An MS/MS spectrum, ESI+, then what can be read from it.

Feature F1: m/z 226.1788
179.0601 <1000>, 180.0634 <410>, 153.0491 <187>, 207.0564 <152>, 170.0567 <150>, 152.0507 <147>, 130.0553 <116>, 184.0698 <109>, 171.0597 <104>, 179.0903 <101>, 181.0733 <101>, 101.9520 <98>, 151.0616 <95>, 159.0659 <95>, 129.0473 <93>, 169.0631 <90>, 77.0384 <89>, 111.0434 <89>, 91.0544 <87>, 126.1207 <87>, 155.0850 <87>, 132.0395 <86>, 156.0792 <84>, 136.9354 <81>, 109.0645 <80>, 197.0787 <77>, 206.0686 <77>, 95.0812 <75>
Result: Formula: undetermined. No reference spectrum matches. tR 4.9 min.

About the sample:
Organism or sample type: Pseudomonas aeruginosa
Instrument: maXis
Strain: PACF09
Treatment: no bicarbonate (control)
Dataset: Bicarbonate and Pseudomonas 3D
